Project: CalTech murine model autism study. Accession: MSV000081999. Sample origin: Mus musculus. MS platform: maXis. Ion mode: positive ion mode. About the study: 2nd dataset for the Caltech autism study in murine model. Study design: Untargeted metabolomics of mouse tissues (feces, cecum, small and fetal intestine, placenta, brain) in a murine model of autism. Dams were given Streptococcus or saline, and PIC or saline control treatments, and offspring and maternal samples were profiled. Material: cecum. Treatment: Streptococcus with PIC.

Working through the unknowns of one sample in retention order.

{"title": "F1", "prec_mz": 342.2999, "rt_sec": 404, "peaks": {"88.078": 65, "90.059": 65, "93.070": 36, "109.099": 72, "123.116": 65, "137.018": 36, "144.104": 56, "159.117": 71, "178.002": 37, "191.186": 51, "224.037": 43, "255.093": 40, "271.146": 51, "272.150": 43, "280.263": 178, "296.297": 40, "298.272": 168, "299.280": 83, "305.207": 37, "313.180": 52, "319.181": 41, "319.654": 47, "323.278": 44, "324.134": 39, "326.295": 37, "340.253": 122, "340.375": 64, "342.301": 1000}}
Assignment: Ion formula C20H40NO3+; adduct and structure open.

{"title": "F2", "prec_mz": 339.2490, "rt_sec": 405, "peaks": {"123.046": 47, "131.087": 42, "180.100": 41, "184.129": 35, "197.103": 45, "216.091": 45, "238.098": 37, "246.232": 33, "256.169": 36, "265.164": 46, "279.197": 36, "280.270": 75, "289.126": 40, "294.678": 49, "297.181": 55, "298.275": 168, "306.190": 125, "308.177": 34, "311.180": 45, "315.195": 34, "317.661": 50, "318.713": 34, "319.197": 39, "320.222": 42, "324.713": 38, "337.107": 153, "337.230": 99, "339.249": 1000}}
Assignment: Low-mass fragments fit 131.087 C10H11+.

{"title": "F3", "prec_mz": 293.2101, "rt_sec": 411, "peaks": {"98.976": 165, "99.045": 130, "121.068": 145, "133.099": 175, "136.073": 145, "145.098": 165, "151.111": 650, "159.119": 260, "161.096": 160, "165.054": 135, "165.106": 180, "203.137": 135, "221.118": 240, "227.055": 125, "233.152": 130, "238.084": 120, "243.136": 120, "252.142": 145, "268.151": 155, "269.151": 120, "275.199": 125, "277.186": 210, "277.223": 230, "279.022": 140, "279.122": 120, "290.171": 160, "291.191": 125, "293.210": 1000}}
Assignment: C18H29O3+; most likely C18H28O3 as [M+H]+. No structure assigned. Some main peaks are unassigned, so the spectrum may be mixed.

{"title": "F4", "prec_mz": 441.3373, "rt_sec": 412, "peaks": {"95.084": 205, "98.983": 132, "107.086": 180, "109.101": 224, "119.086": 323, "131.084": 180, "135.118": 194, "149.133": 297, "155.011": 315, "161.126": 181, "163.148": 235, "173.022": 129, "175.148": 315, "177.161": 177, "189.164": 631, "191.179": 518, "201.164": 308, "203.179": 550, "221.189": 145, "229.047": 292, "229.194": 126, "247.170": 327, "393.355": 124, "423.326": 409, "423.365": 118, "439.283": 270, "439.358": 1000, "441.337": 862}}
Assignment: Ion formula C29H45O3+; adduct and structure open. Confidence 0.91.
Possible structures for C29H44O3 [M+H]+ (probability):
12% Akebonic Acid, C=C1CCC2(C(=O)O)CCC3(C)C(=CCC4C5(C)CCC(O)C(C)(C)C5CCC43C)C2C1
88% something else
Fragment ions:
107.086 = C8H11+
109.101 = C8H13+
119.086 = C9H11+
131.084 = C10H11+
135.118 = C10H15+
149.133 = C11H17+
163.148 = C12H19+
175.148 = C13H19+
189.164 = C14H21+
191.179 = C14H23+
201.164 = C15H21+
203.179 = C15H23+
221.189 = C15H25O+
229.194 = C17H25+
247.170 = C16H23O2+ loss of C13H22O
423.326 = C29H43O2+ loss of H2O
441.337 = C29H45O3+ precursor

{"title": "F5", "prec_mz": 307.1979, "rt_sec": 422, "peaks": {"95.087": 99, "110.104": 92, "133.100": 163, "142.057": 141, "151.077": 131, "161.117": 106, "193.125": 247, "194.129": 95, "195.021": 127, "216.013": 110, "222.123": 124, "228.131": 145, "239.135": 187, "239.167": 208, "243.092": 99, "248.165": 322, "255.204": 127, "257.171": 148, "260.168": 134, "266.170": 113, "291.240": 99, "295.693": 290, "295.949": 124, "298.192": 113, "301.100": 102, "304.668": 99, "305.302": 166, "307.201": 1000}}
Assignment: Mass differences fit C5H8 to 239.135. Low-mass fragments fit 95.087 C7H11+.

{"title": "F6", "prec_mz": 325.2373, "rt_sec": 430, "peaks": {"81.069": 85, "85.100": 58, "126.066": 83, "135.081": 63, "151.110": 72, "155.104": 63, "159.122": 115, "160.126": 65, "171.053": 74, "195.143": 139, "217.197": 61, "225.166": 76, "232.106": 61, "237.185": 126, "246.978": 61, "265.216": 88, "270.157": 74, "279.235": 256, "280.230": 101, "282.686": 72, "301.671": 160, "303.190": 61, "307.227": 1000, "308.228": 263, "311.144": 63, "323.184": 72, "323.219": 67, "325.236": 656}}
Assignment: C19H33O4+; most likely C19H32O4 as [M+H]+. No structure assigned. Confidence 0.80.
Possible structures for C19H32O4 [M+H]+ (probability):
14% 6-decyl-3-(1-hydroxybutylidene)oxane-2,4-dione, CCCCCCCCCCC1CC(=O)C(=C(O)CCC)C(=O)O1
13% 3-(1-hydroxyundecylidene)-6-propyloxane-2,4-dione, CCCCCCCCCCC(O)=C1C(=O)CC(CCC)OC1=O
9% 3-(1-hydroxypentylidene)-6-nonyloxane-2,4-dione, CCCCCCCCCC1CC(=O)C(=C(O)CCCC)C(=O)O1
64% something else
Fragment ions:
85.100 = C6H13+
135.081 = C9H11O+ loss of C10H22O3
217.197 = C16H25+ loss of C3H8O4
237.185 = C15H25O2+ loss of C4H8O2
265.216 = C17H29O2+ loss of C2H4O2
307.227 = C19H31O3+ loss of H2O
325.236 = C19H33O4+ precursor

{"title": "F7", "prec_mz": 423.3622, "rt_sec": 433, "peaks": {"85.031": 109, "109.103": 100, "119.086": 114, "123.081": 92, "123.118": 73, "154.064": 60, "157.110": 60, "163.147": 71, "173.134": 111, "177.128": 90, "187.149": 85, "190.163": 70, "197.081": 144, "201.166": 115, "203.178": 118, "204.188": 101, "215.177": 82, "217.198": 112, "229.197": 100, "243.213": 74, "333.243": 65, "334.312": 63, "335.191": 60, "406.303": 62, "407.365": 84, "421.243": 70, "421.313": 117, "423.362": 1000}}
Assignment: Ion formula probably C30H47O+. This scan alone may not settle the call.

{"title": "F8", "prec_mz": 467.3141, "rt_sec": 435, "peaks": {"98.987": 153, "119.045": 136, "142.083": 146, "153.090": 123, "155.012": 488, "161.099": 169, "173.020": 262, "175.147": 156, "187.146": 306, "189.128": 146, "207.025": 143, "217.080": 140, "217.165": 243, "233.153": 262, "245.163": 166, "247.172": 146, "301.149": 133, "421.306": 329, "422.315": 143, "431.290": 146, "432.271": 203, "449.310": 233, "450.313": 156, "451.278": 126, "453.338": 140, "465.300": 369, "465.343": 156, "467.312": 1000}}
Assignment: Ion formula C30H43O4+; adduct and structure open. Another ion of the same compound would help confirm this.

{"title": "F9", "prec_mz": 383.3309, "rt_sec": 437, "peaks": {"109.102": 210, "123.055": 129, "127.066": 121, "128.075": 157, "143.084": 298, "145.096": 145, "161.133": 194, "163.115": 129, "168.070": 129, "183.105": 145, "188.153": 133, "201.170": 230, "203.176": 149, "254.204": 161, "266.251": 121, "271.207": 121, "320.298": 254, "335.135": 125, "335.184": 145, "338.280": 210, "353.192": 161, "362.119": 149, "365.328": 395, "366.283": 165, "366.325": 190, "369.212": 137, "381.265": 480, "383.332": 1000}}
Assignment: Ion formula probably C27H43O+. This scan alone may not settle the call. Some main peaks are unassigned, so the spectrum may be mixed.

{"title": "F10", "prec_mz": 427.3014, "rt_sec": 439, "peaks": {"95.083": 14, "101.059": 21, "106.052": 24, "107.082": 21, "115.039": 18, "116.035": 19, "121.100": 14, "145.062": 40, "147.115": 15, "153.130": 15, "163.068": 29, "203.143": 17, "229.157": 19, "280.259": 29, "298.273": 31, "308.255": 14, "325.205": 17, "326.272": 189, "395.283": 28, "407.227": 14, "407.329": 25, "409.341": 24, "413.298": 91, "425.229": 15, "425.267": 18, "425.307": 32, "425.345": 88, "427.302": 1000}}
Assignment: Low-mass fragments fit 115.039 C5H7O3+.

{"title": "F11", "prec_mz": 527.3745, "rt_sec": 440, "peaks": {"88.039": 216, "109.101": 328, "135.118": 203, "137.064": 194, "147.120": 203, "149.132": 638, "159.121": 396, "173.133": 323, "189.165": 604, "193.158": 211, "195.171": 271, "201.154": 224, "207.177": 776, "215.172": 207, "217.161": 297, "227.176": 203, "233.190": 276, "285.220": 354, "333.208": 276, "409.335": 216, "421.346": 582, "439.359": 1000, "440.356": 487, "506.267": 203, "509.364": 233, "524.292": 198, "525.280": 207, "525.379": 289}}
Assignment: Ion formula probably C33H51O5+.

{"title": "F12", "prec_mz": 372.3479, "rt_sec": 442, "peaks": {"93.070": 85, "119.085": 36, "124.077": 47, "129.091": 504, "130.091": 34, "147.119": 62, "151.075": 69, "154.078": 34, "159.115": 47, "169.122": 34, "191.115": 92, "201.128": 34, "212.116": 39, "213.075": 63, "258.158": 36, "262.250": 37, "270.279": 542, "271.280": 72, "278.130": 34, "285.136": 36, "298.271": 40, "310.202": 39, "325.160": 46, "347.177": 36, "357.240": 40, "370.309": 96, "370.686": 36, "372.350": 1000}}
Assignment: Ion formula probably C22H46NO3+. Confidence 0.63.
Fragment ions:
93.070 = C7H9+
119.085 = C9H11+
129.091 = C7H13O2+
169.122 = C10H17O2+
270.279 = C17H36NO+ loss of C5H10O2
372.350 = C22H46NO3+ precursor

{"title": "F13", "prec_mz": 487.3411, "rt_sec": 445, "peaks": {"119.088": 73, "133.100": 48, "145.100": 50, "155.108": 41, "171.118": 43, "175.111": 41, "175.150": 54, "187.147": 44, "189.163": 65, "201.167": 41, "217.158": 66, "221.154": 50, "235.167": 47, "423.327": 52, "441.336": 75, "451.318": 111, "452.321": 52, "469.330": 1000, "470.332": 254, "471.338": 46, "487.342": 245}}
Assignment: C30H47O5+; most likely C30H46O5 as [M+H]+. No structure assigned. Confidence 0.84.
Fragment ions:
155.108 = C9H15O2+
171.118 = C13H15+
175.111 = C12H15O+
175.150 = C13H19+
187.147 = C14H19+
189.163 = C14H21+
217.158 = C15H21O+
221.154 = C14H21O2+
423.327 = C29H43O2+ loss of CH2O2 + H2O
441.336 = C29H45O3+ loss of CH2O2
451.318 = C30H43O3+ loss of 2 H2O
469.330 = C30H45O4+ loss of H2O
487.342 = C30H47O5+ precursor

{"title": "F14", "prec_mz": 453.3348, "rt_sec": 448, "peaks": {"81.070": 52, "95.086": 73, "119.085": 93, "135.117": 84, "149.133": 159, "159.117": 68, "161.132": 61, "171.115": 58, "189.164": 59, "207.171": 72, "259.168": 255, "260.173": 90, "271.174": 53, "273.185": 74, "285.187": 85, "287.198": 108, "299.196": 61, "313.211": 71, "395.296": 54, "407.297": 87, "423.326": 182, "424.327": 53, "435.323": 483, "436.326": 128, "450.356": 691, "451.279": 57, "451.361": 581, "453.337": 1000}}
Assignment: Ion formula probably C30H45O3+. Confidence 0.83.
Fragment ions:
81.070 = C6H9+
95.086 = C7H11+
119.085 = C9H11+
135.117 = C10H15+
149.133 = C11H17+
159.117 = C12H15+
161.132 = C12H17+
189.164 = C14H21+
259.168 = C17H23O2+ loss of C13H22O
273.185 = C18H25O2+ loss of C12H20O
285.187 = C19H25O2+ loss of C11H20O
287.198 = C19H27O2+ loss of C11H18O
395.296 = C27H39O2+ loss of C3H6O
407.297 = C28H39O2+ loss of C2H6O
423.326 = C29H43O2+ loss of CH2O
435.323 = C30H43O2+ loss of H2O
453.337 = C30H45O3+ precursor

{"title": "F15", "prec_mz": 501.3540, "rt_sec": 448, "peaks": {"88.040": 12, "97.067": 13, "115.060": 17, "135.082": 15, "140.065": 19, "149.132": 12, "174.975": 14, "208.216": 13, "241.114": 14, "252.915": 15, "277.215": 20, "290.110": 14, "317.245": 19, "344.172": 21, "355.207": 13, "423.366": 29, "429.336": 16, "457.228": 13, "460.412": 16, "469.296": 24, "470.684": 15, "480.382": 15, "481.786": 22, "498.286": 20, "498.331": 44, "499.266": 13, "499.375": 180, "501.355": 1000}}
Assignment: Ion formula C29H50NaO5+; adduct and structure open. Another ion of the same compound would help confirm this.

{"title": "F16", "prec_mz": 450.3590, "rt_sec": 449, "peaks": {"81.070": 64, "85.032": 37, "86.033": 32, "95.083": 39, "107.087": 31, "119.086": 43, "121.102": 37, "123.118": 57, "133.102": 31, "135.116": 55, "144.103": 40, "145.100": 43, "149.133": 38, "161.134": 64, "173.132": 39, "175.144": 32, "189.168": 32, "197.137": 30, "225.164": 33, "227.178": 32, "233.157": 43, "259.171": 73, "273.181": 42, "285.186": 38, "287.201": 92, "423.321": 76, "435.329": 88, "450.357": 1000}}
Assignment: Ion formula probably C27H48NO4+. This scan alone may not settle the call.

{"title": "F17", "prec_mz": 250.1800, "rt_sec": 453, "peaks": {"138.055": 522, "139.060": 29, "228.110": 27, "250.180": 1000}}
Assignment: C15H24NO2+; most likely C15H23NO2 as [M+H]+. No structure assigned. This scan alone may not settle the call. Confidence 0.77.
Possible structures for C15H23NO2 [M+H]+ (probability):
7% Octyl 4-aminobenzoate, CCCCCCCCOC(=O)c1ccc(N)cc1
5% 2-ethylhexyl 4-aminobenzoate, CCCCC(CC)COC(=O)c1ccc(N)cc1
5% 4-(octylamino)benzoic acid, CCCCCCCCNc1ccc(C(=O)O)cc1
83% something else
Fragment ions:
138.055 = C7H8NO2+ loss of C8H16
250.180 = C15H24NO2+ precursor

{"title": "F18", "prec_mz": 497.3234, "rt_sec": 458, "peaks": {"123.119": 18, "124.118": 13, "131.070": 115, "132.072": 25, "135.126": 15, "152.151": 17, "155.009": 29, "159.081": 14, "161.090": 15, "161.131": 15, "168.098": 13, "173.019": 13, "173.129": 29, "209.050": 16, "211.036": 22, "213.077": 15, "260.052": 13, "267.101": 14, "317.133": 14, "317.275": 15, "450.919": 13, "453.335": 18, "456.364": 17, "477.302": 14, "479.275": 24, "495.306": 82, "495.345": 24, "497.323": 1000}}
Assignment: Mass differences fit CO2 to 453.335.

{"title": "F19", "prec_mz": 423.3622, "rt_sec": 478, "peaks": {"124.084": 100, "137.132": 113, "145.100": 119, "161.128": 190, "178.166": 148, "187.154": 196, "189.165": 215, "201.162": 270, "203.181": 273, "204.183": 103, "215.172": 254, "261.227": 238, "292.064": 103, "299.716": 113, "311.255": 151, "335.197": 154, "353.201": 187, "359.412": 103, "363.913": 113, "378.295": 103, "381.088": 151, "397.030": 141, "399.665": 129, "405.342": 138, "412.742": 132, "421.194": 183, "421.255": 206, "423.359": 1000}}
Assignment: Ion formula probably C30H47O+. Some main peaks are unassigned, so the spectrum may be mixed.
